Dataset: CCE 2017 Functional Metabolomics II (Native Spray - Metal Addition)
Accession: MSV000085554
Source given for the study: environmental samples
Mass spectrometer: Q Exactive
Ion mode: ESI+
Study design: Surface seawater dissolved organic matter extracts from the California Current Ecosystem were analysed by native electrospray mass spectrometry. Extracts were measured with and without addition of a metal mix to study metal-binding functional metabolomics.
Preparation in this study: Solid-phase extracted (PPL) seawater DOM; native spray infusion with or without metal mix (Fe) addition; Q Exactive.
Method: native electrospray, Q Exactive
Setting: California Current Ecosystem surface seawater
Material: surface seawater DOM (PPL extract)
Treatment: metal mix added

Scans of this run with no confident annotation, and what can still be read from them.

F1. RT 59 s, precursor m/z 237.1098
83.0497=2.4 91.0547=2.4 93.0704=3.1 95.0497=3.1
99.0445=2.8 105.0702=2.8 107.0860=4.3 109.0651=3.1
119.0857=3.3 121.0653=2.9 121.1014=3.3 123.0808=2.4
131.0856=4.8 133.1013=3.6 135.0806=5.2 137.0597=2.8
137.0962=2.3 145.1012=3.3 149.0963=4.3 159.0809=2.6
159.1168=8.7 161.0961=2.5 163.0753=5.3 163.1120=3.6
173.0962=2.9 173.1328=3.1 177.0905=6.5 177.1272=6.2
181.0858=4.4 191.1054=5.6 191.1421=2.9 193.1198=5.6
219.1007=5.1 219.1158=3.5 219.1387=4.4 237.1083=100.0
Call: Mass differences fit H2O to 219.1007, CO2 to 193.1198, CH2O2 to 191.1054, C2H4O2 to 177.0905. Fragments with one fitting formula: 137.0962 C9H13O+, 123.0808 C8H11O+, 109.0651 C7H9O+, 107.0860 C8H11+, 99.0445 C5H7O2+, 95.0497 C6H7O+, 93.0704 C7H9+, 83.0497 C5H7O+. No confident formula. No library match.

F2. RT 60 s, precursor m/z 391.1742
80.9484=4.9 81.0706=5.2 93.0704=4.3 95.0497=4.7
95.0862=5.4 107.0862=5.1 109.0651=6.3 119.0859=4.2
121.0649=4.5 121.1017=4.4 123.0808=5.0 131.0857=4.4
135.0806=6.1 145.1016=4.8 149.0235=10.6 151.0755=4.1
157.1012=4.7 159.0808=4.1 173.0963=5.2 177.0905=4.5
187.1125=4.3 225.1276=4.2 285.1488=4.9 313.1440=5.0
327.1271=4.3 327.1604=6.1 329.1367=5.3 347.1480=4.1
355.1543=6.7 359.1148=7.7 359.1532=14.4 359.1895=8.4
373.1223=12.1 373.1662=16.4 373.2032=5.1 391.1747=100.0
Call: Mass differences fit 2 H2O to 355.1543, CH2O2 + H2O to 327.1604. Fragments with one fitting formula: 173.0963 C12H13O+, 157.1012 C12H13+, 149.0235 C8H5O3+, 145.1016 C11H13+, 135.0806 C9H11O+, 131.0857 C10H11+, 123.0808 C8H11O+, 121.0649 C8H9O+, 119.0859 C9H11+, 109.0651 C7H9O+, 107.0862 C8H11+, 95.0862 C7H11+, 95.0497 C6H7O+, 93.0704 C7H9+, 81.0706 C6H9+. Possible markers: 149.0235 (phthalate). No confident formula. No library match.

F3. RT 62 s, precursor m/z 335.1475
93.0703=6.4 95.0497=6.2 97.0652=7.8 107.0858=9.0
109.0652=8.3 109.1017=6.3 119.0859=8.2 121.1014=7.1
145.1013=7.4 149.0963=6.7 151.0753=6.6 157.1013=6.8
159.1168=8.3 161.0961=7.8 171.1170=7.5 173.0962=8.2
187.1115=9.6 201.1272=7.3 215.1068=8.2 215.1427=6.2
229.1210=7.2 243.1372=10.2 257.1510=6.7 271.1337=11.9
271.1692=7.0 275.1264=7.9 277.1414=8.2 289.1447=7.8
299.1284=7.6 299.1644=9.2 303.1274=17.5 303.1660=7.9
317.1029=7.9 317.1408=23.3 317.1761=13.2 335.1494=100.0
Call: Best ion formula, uncertain: C17H20N4NaO2+.
Peaks: m/z 93.0703 C7H9+; m/z 95.0497 C6H7O+; m/z 97.0652 C6H9O+; m/z 107.0858 C8H11+; m/z 109.0652 C7H9O+; m/z 109.1017 C8H13+; m/z 119.0859 C9H11+; m/z 145.1013 C11H13+; m/z 149.0963 C10H13O+; m/z 151.0753 C9H11O2+; m/z 157.1013 C12H13+; m/z 159.1168 C12H15+; m/z 161.0961 C11H13O+; m/z 171.1170 C13H15+; m/z 173.0962 C12H13O+; m/z 187.1115 C13H15O+; m/z 201.1272 C14H17O+; m/z 215.1068 C14H15O2+; m/z 215.1427 C13H17N3+•; m/z 229.1210 C13H18NaO2+; m/z 335.1494 C17H20N4NaO2+ (precursor)

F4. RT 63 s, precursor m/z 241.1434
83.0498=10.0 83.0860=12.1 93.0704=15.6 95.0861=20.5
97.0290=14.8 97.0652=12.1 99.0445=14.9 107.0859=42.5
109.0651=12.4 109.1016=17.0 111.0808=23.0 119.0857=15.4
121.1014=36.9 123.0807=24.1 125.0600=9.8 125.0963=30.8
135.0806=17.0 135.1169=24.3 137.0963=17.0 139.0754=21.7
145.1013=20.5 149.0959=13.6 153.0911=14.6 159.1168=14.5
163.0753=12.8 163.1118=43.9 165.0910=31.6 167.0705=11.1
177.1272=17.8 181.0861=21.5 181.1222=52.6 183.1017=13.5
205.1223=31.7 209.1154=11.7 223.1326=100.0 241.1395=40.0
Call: C13H21O4+; most likely C13H20O4 as [M+H]+. No structure assigned.
Peaks: m/z 83.0498 C5H7O+; m/z 83.0860 C6H11+; m/z 93.0704 C7H9+; m/z 95.0861 C7H11+; m/z 97.0290 C5H5O2+; m/z 97.0652 C6H9O+; m/z 99.0445 C5H7O2+; m/z 107.0859 C8H11+; m/z 109.0651 C7H9O+; m/z 109.1016 C8H13+; m/z 111.0808 C7H11O+; m/z 119.0857 C9H11+; m/z 123.0807 C8H11O+; m/z 125.0600 C7H9O2+; m/z 125.0963 C8H13O+; m/z 135.0806 C9H11O+; m/z 135.1169 C10H15+; m/z 137.0963 C9H13O+; m/z 139.0754 C8H11O2+; m/z 145.1013 C11H13+ (loss of C2H8O4); m/z 149.0959 C10H13O+ (loss of C3H8O3); m/z 153.0911 C9H13O2+ (loss of C4H8O2); m/z 159.1168 C12H15+ (loss of CH6O4); m/z 163.0753 C10H11O2+ (loss of C3H10O2); m/z 163.1118 C11H15O+ (loss of C2H6O3); m/z 165.0910 C10H13O2+ (loss of C3H8O2); m/z 167.0705 C9H11O3+ (loss of C4H10O); m/z 177.1272 C12H17O+ (loss of CH2O2 + H2O); m/z 181.0861 C10H13O3+ (loss of C3H8O); m/z 181.1222 C11H17O2+ (loss of C2H4O2); m/z 183.1017 C10H15O3+ (loss of C3H6O); m/z 205.1223 C13H17O2+ (loss of 2 H2O); m/z 223.1326 C13H19O3+ (loss of H2O)

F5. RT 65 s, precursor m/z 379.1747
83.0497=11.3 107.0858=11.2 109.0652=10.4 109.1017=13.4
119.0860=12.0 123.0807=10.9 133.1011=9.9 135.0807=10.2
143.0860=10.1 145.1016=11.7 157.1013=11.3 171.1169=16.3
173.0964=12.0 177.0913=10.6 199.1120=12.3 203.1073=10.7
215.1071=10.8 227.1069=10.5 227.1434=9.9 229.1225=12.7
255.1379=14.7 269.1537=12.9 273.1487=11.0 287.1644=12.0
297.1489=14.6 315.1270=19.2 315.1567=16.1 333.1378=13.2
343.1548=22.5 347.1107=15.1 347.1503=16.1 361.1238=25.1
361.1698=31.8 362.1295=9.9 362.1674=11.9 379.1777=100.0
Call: C20H27O7+; most likely C20H26O7 as [M+H]+. No structure assigned.
Peaks: m/z 83.0497 C5H7O+; m/z 107.0858 C8H11+; m/z 109.0652 C7H9O+; m/z 109.1017 C8H13+; m/z 119.0860 C9H11+; m/z 123.0807 C8H11O+; m/z 133.1011 C10H13+; m/z 135.0807 C9H11O+; m/z 143.0860 C11H11+; m/z 145.1016 C11H13+; m/z 157.1013 C12H13+; m/z 171.1169 C13H15+; m/z 173.0964 C12H13O+; m/z 177.0913 C11H13O2+; m/z 199.1120 C14H15O+; m/z 203.1073 C13H15O2+; m/z 215.1071 C14H15O2+; m/z 227.1069 C15H15O2+; m/z 227.1434 C16H19O+; m/z 229.1225 C15H17O2+; m/z 255.1379 C17H19O2+; m/z 269.1537 C18H21O2+; m/z 273.1487 C17H21O3+; m/z 287.1644 C18H23O3+ (loss of C2H4O4); m/z 297.1489 C19H21O3+ (loss of CH6O4); m/z 343.1548 C20H23O5+ (loss of 2 H2O); m/z 347.1503 C19H23O6+ (loss of CH4O); m/z 379.1777 C20H27O7+ (precursor)

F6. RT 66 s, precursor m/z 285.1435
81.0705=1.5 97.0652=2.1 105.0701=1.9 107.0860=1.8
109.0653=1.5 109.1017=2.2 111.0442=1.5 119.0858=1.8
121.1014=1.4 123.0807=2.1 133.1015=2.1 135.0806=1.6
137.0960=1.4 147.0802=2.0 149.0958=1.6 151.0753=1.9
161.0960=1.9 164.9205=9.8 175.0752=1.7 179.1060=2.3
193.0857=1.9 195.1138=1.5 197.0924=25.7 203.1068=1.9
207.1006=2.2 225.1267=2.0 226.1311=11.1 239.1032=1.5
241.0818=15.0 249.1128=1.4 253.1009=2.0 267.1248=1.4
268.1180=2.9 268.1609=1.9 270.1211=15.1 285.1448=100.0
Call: Tentatively Palythene, CC=CNC1=C(OC)C(=NCC(=O)O)CC(O)(CO)C1 (C13H20N2O5, [M+H]+). Class: Carboxylic acids and derivatives.
Peaks: m/z 81.0705 C6H9+; m/z 97.0652 C6H9O+; m/z 105.0701 C8H9+; m/z 107.0860 C8H11+; m/z 109.0653 C7H9O+; m/z 109.1017 C8H13+; m/z 111.0442 C6H7O2+; m/z 119.0858 C9H11+; m/z 123.0807 C8H11O+; m/z 133.1015 C10H13+; m/z 135.0806 C9H11O+; m/z 137.0960 C9H13O+; m/z 147.0802 C10H11O+; m/z 149.0958 C10H13O+; m/z 151.0753 C9H11O2+; m/z 161.0960 C11H13O+; m/z 175.0752 C11H11O2+; m/z 193.0857 C11H13O3+ (loss of C2H8N2O2); m/z 195.1138 C10H15N2O2+ (loss of C3H6O3); m/z 197.0924 C9H13N2O3+ (loss of C4H8O2); m/z 226.1311 C11H18N2O3+•; m/z 239.1032 C11H15N2O4+ (loss of C2H6O); m/z 241.0818 C10H13N2O5+ (loss of C3H8); m/z 268.1180 C13H18NO5+ (loss of NH3); m/z 270.1211 C12H18N2O5+•; m/z 285.1448 C13H21N2O5+ (precursor)
Possible structures for C13H20N2O5 [M+H]+ (probability): Palythene, CC=CNC1=C(OC)C(=NCC(=O)O)CC(O)(CO)C1, p=0.62; not listed, p=0.38

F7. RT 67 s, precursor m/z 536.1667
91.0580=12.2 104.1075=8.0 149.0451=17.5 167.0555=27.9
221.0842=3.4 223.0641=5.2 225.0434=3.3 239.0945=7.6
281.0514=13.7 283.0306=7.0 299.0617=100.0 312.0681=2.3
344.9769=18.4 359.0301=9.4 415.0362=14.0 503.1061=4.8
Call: Fragments with one fitting formula: 149.0451 C5H9O5+, 104.1075 C5H14NO+. No confident formula. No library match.

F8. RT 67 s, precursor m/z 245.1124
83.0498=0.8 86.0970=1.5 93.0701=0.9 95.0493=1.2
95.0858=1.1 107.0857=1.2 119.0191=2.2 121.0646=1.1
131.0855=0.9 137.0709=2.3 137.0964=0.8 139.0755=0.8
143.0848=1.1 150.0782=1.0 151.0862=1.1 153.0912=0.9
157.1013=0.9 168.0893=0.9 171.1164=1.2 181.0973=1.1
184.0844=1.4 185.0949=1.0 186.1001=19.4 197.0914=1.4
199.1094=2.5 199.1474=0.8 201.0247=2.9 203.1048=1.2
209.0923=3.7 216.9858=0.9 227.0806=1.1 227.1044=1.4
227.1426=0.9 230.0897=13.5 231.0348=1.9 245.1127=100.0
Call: Likely Palythine, COC1=C(NCC(=O)O)CC(O)(CO)CC1=N (C10H16N2O5, [M+H]+). Class: Carboxylic acids and derivatives.
Peaks: m/z 86.0970 C5H12N+; m/z 93.0701 C7H9+; m/z 95.0493 C6H7O+; m/z 95.0858 C7H11+; m/z 107.0857 C8H11+; m/z 121.0646 C8H9O+; m/z 137.0709 C7H9N2O+; m/z 139.0755 C8H11O2+; m/z 151.0862 C8H11N2O+ (loss of C2H6O4); m/z 153.0912 C9H13O2+ (loss of CH4N2O3); m/z 181.0973 C9H13N2O2+ (loss of CH2O2 + H2O); m/z 209.0923 C10H13N2O3+ (loss of 2 H2O); m/z 230.0897 C9H14N2O5+•; m/z 245.1127 C10H17N2O5+ (precursor)
Possible structures for C10H16N2O5 [M+H]+ (probability): Palythine, COC1=C(NCC(=O)O)CC(O)(CO)CC1=N, p=0.75; not listed, p=0.25

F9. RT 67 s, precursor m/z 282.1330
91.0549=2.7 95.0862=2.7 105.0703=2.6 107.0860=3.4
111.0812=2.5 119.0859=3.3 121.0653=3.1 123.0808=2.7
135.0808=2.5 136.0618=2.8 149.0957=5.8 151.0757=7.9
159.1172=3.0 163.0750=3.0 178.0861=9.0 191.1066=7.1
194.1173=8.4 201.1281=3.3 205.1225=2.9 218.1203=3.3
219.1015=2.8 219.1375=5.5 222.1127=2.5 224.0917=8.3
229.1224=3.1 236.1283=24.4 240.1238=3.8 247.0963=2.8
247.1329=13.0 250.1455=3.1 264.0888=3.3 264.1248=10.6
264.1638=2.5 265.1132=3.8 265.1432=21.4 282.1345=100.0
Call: Best ion formula, uncertain: C14H20NO5+.
Peaks: m/z 91.0549 C7H7+; m/z 95.0862 C7H11+; m/z 105.0703 C8H9+; m/z 107.0860 C8H11+; m/z 111.0812 C7H11O+; m/z 119.0859 C9H11+; m/z 121.0653 C8H9O+; m/z 123.0808 C8H11O+; m/z 135.0808 C9H11O+; m/z 136.0618 C4H10NO4+; m/z 149.0957 C10H13O+; m/z 151.0757 C9H11O2+; m/z 159.1172 C12H15+; m/z 163.0750 C10H11O2+; m/z 178.0861 C10H12NO2+; m/z 191.1066 C12H15O2+ (loss of C2H5NO3); m/z 194.1173 C11H16NO2+ (loss of C3H4O3); m/z 205.1225 C13H17O2+ (loss of CH3NO3); m/z 219.1015 C13H15O3+ (loss of CH5NO2); m/z 222.1127 C12H16NO3+ (loss of C2H4O2); m/z 224.0917 C11H14NO4+ (loss of C3H6O); m/z 236.1283 C13H18NO3+ (loss of CH2O2); m/z 240.1238 C12H18NO4+ (loss of C2H2O); m/z 264.1248 C14H18NO4+ (loss of H2O); m/z 282.1345 C14H20NO5+ (precursor)
Possible structures for C14H19NO5 [M+H]+ (probability): CC(=O)CC(C)NC(Cc1ccc(O)c(O)c1)C(=O)O, p=0.29; not listed, p=0.71

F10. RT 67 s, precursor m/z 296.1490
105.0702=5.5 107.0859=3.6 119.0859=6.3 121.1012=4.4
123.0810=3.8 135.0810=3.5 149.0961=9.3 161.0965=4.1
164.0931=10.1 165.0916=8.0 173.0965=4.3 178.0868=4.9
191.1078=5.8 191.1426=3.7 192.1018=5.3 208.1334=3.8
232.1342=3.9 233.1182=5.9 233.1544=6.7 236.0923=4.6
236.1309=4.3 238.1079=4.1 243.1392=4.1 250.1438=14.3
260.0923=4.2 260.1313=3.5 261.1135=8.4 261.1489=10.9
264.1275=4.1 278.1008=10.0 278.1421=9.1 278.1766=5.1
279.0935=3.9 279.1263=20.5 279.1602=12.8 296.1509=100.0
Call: Best ion formula, uncertain: C15H22NO5+.
Peaks: m/z 105.0702 C8H9+; m/z 107.0859 C8H11+; m/z 119.0859 C9H11+; m/z 123.0810 C8H11O+; m/z 135.0810 C9H11O+; m/z 149.0961 C10H13O+; m/z 161.0965 C11H13O+; m/z 164.0931 C6H14NO4+; m/z 165.0916 C10H13O2+; m/z 173.0965 C12H13O+; m/z 178.0868 C10H12NO2+; m/z 191.1078 C12H15O2+; m/z 192.1018 C11H14NO2+; m/z 208.1334 C12H18NO2+ (loss of C3H4O3); m/z 232.1342 C14H18NO2+ (loss of CH2O2 + H2O); m/z 233.1182 C14H17O3+ (loss of CH5NO2); m/z 236.0923 C12H14NO4+ (loss of C3H8O); m/z 238.1079 C12H16NO4+ (loss of C3H6O); m/z 250.1438 C14H20NO3+ (loss of CH2O2); m/z 261.1135 C15H17O4+ (loss of H2O + NH3); m/z 296.1509 C15H22NO5+ (precursor)

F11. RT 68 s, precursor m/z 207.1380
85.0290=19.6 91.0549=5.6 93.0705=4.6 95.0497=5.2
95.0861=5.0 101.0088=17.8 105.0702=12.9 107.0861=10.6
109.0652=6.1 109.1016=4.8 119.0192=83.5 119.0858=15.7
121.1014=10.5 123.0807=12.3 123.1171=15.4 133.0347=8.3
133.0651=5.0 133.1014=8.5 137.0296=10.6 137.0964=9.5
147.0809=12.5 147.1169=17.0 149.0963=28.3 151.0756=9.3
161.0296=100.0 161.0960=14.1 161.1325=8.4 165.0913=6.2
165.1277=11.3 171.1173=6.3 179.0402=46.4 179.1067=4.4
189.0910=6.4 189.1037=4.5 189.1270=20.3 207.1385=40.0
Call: The ion is C13H19O2+.

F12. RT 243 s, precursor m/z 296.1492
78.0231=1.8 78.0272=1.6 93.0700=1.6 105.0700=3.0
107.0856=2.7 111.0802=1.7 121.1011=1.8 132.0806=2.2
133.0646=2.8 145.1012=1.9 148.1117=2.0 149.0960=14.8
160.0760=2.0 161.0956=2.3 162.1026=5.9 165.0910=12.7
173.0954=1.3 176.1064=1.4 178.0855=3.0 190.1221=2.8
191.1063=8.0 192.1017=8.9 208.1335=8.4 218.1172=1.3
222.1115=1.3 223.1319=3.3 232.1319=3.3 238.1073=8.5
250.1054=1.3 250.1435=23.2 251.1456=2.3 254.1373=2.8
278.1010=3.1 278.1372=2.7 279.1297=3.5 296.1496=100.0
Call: C15H22NO5+; most likely C15H21NO5 as [M+H]+. No structure assigned.
Peaks: m/z 93.0700 C7H9+; m/z 105.0700 C8H9+; m/z 107.0856 C8H11+; m/z 111.0802 C7H11O+; m/z 132.0806 C9H10N+; m/z 133.0646 C9H9O+; m/z 145.1012 C11H13+; m/z 148.1117 C10H14N+; m/z 149.0960 C10H13O+; m/z 160.0760 C10H10NO+; m/z 165.0910 C10H13O2+; m/z 192.1017 C11H14NO2+; m/z 208.1335 C12H18NO2+ (loss of C3H4O3); m/z 238.1073 C12H16NO4+ (loss of C3H6O); m/z 296.1496 C15H22NO5+ (precursor)

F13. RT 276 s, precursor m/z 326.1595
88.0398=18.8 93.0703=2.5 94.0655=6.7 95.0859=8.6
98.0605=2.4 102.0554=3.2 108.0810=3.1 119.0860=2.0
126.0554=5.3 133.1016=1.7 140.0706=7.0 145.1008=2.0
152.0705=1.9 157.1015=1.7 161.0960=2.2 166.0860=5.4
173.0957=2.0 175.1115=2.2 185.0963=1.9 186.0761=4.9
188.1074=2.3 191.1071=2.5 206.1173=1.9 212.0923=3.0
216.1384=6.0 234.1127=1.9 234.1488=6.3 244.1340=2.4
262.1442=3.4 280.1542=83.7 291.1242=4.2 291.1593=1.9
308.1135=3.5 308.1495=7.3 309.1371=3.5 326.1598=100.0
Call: C16H24NO6+; most likely C16H23NO6 as [M+H]+. No structure assigned.

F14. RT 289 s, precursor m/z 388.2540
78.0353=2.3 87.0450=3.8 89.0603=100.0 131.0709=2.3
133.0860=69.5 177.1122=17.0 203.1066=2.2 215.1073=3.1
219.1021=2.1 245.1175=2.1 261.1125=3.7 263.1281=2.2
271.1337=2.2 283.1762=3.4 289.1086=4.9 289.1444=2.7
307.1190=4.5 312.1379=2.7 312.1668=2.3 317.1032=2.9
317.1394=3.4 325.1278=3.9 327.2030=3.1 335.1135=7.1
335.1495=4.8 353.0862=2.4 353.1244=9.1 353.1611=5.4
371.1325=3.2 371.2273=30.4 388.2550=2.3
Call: Tentatively Octaethylene glycol, OCCOCCOCCOCCOCCOCCOCCOCCO (C16H34O9, [M+NH4]+). Class: Organooxygen compounds.
Peaks: m/z 89.0603 C4H9O2+; m/z 133.0860 C6H13O3+; m/z 177.1122 C8H17O4+; m/z 388.2550 C16H38NO9+ (precursor)
Possible structures for C16H34O9 [M+NH4]+ (probability): Octaethylene glycol, OCCOCCOCCOCCOCCOCCOCCOCCO, p=0.52; not listed, p=0.48

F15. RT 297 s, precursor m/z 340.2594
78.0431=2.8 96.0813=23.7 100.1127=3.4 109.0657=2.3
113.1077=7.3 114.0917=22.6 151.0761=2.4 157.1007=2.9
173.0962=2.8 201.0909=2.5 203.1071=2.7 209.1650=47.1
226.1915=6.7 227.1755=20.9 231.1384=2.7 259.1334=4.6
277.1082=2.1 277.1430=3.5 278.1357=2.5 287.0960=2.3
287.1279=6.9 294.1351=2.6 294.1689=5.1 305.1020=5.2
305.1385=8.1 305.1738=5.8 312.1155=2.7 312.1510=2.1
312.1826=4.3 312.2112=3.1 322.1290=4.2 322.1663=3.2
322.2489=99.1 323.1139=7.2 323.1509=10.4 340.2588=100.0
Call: The ion is C18H34N3O3+. Class: Lactams.
Peaks: m/z 96.0813 C6H10N+; m/z 113.1077 C6H13N2+; m/z 114.0917 C6H12NO+; m/z 209.1650 C12H21N2O+; m/z 226.1915 C12H24N3O+; m/z 227.1755 C12H23N2O2+; m/z 340.2588 C18H34N3O3+ (precursor)
